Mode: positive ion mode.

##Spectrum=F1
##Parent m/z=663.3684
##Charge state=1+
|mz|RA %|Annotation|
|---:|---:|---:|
|70.0654|100|C4H8N+|
|72.0811|28|C4H10N+|
|84.0809|19|C5H10N+|
|86.0965|39|C5H12N+|
|110.0713|12|C5H8N3+|
|120.0811|20|C8H10N+|
|129.1025|15|C6H13N2O+|
|130.0654|8|C9H8N+|
|136.0761|23|C8H10NO+|
|147.0443|6|C9H7O2+|
|156.0771|7|C6H10N3O2+|
|159.0918|29|C10H11N2+|
|181.0609|9|C8H9N2O3+|
|182.0818|9|C9H12NO3+|
|199.0713|7||
|199.1082|6|C9H15N2O3+|
|217.1183|15||
|227.1024|9||
Interpretation: Likely formula C30H52N6O9 ([M+Na]+, ion C30H52N6NaO9+). Another ion of the same compound would help confirm this. Confidence 0.75. Retention 3.1 min.

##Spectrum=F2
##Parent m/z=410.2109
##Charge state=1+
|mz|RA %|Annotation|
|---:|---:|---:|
|56.0499|19|C3H6N+|
|61.0110|5|C2H5S+|
|86.0965|6|C5H12N+|
|104.0529|56|C4H10NS+|
|105.0700|5|C8H9+|
|120.0810|73|C8H10N+|
|121.0843|6||
|130.0654|9|C9H8N+|
|132.0810|18|C9H10N+|
|132.1022|5|C6H14NO2+|
|206.1000|40|C12H16NS+|
|207.1035|5||
|251.1213|100|C13H19N2OS+ (loss of C7H13NO3)|
|252.1248|13||
|279.1162|26|C14H19N2O2S+ (loss of C6H13NO2)|
|279.1703|25|C15H23N2O3+ (loss of C5H9NOS)|
|280.1195|4||
|280.1740|4||
Interpretation: [M+H]+ of C20H31N3O4S; a weak lead is Met-Phe-Leu, CSCCC(N)C(=O)NC(Cc1ccccc1)C(=O)NC(CC(C)C)C(=O)O or something close to it. Class: Polypeptides. Confidence 0.55. Retention 3.1 min.
Structure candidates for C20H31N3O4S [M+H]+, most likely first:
Met-Phe-Leu, CSCCC(N)C(=O)NC(Cc1ccccc1)C(=O)NC(CC(C)C)C(=O)O (0.55)
Met-Phe-Ile, CCC(C)C(NC(=O)C(Cc1ccccc1)NC(=O)C(N)CCSC)C(=O)O (0.06)
not listed (0.39)

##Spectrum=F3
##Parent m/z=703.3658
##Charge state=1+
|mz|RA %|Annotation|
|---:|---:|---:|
|70.0654|85|C4H8N+|
|72.0811|9|C4H10N+|
|74.0603|8|C3H8NO+|
|84.0808|7|C5H10N+|
|86.0965|28|C5H12N+|
|102.0550|6|C4H8NO2+|
|110.0713|8|C5H8N3+|
|116.0709|6|C5H10NO2+|
|120.0810|14|C8H10N+|
|126.0551|10|C6H8NO2+|
|132.1022|8|C6H14NO2+|
|136.0761|10|C8H10NO+|
|199.1081|6|C9H15N2O3+|
|229.1547|64|C11H21N2O3+|
|230.1583|10||
|249.1231|8|C13H17N2O3+|
|326.2075|100|C16H28N3O4+|
|327.2107|16||
Interpretation: Tentative composition C34H51N6O10+. Confidence 0.53. Retention 3.1 min.

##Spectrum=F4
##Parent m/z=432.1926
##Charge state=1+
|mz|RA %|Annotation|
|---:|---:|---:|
|72.0810|5|C4H10N+|
|84.0809|6|C5H10N+|
|86.0965|28|C5H12N+|
|88.0394|12|C3H6NO2+|
|126.0350|19|C4H9NNaS+|
|146.1178|7|C7H16NO2+|
|154.0842|5|C6H13NNaO2+|
|165.0183|6|C8H5O4+|
|172.0405|10|C5H11NNaO2S+|
|188.0685|18|C9H11NNaO2+|
|198.0528|12|C10H9NNaO2+|
|234.0863|7||
|293.2113|6|C18H29O3+ (loss of C2H2N3NaOS)|
|301.0979|5|C14H18N2NaO2S+ (loss of C6H13NO2)|
|315.0861|6||
|319.1086|86|C14H20N2NaO3S+ (loss of C6H11NO)|
|320.1117|14||
|432.1927|100|C20H31N3NaO4S+ (precursor)|
Interpretation: [M+Na]+ of C20H31N3O4S; a weak lead is Met-Leu-Phe acetate salt, CSCCC(N)C(=O)NC(CC(C)C)C(=O)NC(Cc1ccccc1)C(=O)O or something close to it. Class: Polypeptides. Another ion of the same compound would help confirm this. Confidence 0.52. Retention 3.1 min.

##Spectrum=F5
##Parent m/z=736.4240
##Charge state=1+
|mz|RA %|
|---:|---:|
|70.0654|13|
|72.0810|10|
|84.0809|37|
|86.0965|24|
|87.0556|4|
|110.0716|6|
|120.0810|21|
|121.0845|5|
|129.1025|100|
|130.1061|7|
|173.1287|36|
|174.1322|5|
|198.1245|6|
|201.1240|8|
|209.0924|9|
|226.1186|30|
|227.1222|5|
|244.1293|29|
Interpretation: Fragments with one fitting formula: 173.1287 C8H17N2O2+, 129.1025 C6H13N2O+, 120.0810 C8H10N+, 110.0716 C5H8N3+, 86.0965 C5H12N+, 84.0809 C5H10N+, 72.0810 C4H10N+, 70.0654 C4H8N+. Commonly read as 120.0810 (phenylalanine immonium), 86.0965 (leucine or isoleucine immonium), 84.0809 (lysine or pipecolate immonium), though other structures fit. Retention 3.1 min.

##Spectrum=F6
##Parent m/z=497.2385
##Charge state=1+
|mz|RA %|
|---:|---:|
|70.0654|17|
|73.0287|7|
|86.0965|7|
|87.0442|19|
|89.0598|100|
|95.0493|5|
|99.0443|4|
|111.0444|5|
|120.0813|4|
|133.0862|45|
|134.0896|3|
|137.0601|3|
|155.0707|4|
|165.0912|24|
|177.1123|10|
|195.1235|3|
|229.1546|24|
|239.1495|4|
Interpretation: Fragments with one fitting formula: 165.0912 C10H13O2+, 133.0862 C6H13O3+, 111.0444 C6H7O2+, 89.0598 C4H9O2+, 87.0442 C4H7O2+, 86.0965 C5H12N+, 73.0287 C3H5O2+, 70.0654 C4H8N+. Commonly read as 133.0862 (polyethylene glycol unit), 89.0598 (polyethylene glycol unit), 70.0654 (proline immonium), though other structures fit. Retention 3.1 min.

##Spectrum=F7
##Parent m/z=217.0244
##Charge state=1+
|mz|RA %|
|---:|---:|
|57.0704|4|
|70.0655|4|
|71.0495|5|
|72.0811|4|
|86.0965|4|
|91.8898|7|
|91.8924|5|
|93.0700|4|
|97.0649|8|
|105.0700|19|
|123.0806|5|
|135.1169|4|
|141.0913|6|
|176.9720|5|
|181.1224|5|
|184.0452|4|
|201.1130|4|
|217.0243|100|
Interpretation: Fragments with one fitting formula: 105.0700 C8H9+, 97.0649 C6H9O+, 93.0700 C7H9+. Retention 3.2 min.

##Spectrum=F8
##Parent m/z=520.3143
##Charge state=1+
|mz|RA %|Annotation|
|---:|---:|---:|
|72.0810|58|C4H10N+|
|86.0965|54|C5H12N+|
|101.0710|4|C4H9N2O+|
|120.0810|44|C8H10N+|
|171.1129|11|C8H15N2O2+|
|180.1021|100|C10H14NO2+|
|181.1055|11||
|185.1652|58|C10H21N2O+|
|186.1687|7||
|213.1600|37|C11H21N2O2+|
|214.1637|5||
|242.1499|9|C11H20N3O3+|
|251.1389|10|C13H19N2O3+|
|270.1812|51|C13H24N3O3+|
|271.1847|7||
|308.1602|8|C15H22N3O4+|
|313.2233|18|C15H29N4O3+|
|341.2184|15|C16H29N4O4+ (loss of C10H13NO2)|
Interpretation: Likely formula C26H41N5O6 ([M+H]+, ion C26H42N5O6+). Confidence 0.86. Retention 3.2 min.

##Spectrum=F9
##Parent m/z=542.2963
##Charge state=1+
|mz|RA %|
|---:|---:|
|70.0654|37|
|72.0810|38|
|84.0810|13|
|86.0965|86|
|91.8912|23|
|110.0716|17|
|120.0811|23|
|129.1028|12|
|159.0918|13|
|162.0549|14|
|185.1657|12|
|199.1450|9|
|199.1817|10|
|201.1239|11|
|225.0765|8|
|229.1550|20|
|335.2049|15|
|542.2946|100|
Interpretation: Fragments with one fitting formula: 159.0918 C10H11N2+, 129.1028 C6H13N2O+, 120.0811 C8H10N+, 110.0716 C5H8N3+, 86.0965 C5H12N+, 84.0810 C5H10N+, 72.0810 C4H10N+, 70.0654 C4H8N+. Commonly read as 120.0811 (phenylalanine immonium), 110.0716 (histidine immonium), 86.0965 (leucine or isoleucine immonium), though other structures fit. Retention 3.2 min.

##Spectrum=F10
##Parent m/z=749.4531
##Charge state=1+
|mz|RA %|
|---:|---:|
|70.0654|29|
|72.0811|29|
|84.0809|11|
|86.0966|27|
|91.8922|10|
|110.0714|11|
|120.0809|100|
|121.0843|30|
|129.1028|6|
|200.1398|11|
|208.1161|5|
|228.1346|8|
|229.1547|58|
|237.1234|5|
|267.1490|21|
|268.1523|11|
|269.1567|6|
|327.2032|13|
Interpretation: Fragments with one fitting formula: 129.1028 C6H13N2O+, 120.0809 C8H10N+, 110.0714 C5H8N3+, 86.0966 C5H12N+, 84.0809 C5H10N+, 72.0811 C4H10N+, 70.0654 C4H8N+. Commonly read as 120.0809 (phenylalanine immonium), 86.0966 (leucine or isoleucine immonium), 70.0654 (proline immonium), though other structures fit. Retention 3.2 min.

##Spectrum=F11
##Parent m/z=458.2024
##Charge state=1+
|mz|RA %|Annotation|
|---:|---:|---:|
|72.0810|5||
|84.0809|8||
|86.0965|100||
|88.0216|4||
|129.1025|4||
|130.0656|4||
|132.0811|4||
|150.0585|3||
|151.0755|26|C9H11O2+|
|159.0916|11||
|170.0602|8|C11H8NO+|
|201.1059|30||
|229.1005|14|C18H13+|
|231.1703|20||
|247.1327|10|C15H19O3+|
|265.1433|8|C15H21O4+ (loss of C6H11NO6)|
|313.1551|4||
|342.1852|3||
Interpretation: Tentative composition C21H32NO10+. This scan alone may not settle the call. Confidence 0.74. Retention 3.2 min.

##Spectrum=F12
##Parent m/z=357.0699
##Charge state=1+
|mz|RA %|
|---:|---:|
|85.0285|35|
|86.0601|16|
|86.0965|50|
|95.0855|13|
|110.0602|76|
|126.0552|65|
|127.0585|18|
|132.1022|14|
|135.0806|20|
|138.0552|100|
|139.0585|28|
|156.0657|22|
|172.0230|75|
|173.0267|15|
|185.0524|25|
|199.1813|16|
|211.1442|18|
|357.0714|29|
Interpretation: Fragments with one fitting formula: 156.0657 C7H10NO3+, 138.0552 C7H8NO2+, 135.0806 C9H11O+, 132.1022 C6H14NO2+, 126.0552 C6H8NO2+, 110.0602 C6H8NO+, 95.0855 C7H11+, 86.0965 C5H12N+, 86.0601 C4H8NO+, 85.0285 C4H5O2+. Commonly read as 86.0965 (leucine or isoleucine immonium), though other structures fit. Ranked ion formulas (unconfirmed): C18H14FN2O3S+ (85% of fragment height). Retention 3.3 min.

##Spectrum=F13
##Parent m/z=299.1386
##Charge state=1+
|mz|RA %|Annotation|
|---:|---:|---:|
|72.0810|6|C4H10N+|
|85.0285|5|C4H5O2+|
|89.0598|19||
|133.0862|9||
|210.0917|5|C14H12NO+ (loss of C3H7NO2)|
|211.1121|4|C15H15O+ (loss of C2H4N2O2)|
|212.1070|5|C14H14NO+ (loss of C3H5NO2)|
|213.1025|5|C13H13N2O+ (loss of C4H6O2)|
|226.0735|4||
|227.1184|10|C14H15N2O+ (loss of C3H4O2)|
|240.0891|12|C14H12N2O2+•|
|241.0972|63|C14H13N2O2+ (loss of C3H6O)|
|255.1128|100|C15H15N2O2+ (loss of C2H4O)|
|257.1285|5|C15H17N2O2+ (loss of C2H2O)|
|271.1442|6|C16H19N2O2+ (loss of CO)|
|283.1076|62|C16H15N2O3+ (loss of CH4)|
|283.1754|7||
|299.1391|42|C17H19N2O3+ (precursor)|
Interpretation: Ion formula C17H19N2O3+; adduct and structure open. This scan alone may not settle the call. Confidence 0.92. Retention 3.3 min.
Structure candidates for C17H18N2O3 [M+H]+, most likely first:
CCc1cc(=O)n(C)c2c3c4c(cc12)C(C)=CC(O)N4CO3 (0.05)
CCc1cc(=O)[nH]c2c(O)c3c(cc12)c(CC)cc(=O)n3C (0.04)
COc1c2c(cc3c(C)cc(=O)n(C)c13)c(C)cc(=O)n2C (0.03)
not listed (0.88)

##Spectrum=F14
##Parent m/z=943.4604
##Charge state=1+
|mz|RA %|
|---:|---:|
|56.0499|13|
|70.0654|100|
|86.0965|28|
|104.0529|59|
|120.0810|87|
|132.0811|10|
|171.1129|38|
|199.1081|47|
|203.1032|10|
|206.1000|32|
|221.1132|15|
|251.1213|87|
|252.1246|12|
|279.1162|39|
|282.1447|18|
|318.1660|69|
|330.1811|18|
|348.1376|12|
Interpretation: Fragments with one fitting formula: 171.1129 C8H15N2O2+, 132.0811 C9H10N+, 120.0810 C8H10N+, 86.0965 C5H12N+, 70.0654 C4H8N+, 56.0499 C3H6N+. Commonly read as 120.0810 (phenylalanine immonium), 86.0965 (leucine or isoleucine immonium), 70.0654 (proline immonium), though other structures fit. Retention 3.3 min.

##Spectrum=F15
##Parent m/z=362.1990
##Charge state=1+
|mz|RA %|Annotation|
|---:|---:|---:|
|67.0545|18|C5H7+|
|71.0494|55|C4H7O+|
|81.0700|40|C6H9+|
|93.0700|28|C7H9+|
|95.0857|39|C7H11+|
|99.0441|100|C5H7O2+|
|107.0857|27|C8H11+|
|109.1013|26|C8H13+|
|117.0548|32|C5H9O3+|
|121.1014|20|C9H13+|
|122.0273|49|C3H8NO2S+|
|123.0807|31|C8H11O+|
|135.1170|30|C10H15+|
|163.1482|24|C12H19+ (loss of C5H13NO5S)|
|187.1483|19|C14H19+ (loss of C3H13NO5S)|
|195.1387|26|C12H19O2+ (loss of C5H13NO3S)|
|223.1692|41|C14H23O2+ (loss of C3H9NO3S)|
|291.1953|28||
Interpretation: Likely formula C17H31NO5S ([M+H]+, ion C17H32NO5S+). Confidence 0.75. Retention 3.3 min.

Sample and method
Species: Homo sapiens
Acquired on: Q Exactive
Preparation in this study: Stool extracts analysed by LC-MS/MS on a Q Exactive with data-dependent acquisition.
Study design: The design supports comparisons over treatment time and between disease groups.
Material: feces
Time: week 2
Clinical group: Crohn's disease
Data set: Untargeted Metabolomics Samples UCSD
Keywords: untargeted metabolomics, LCMS
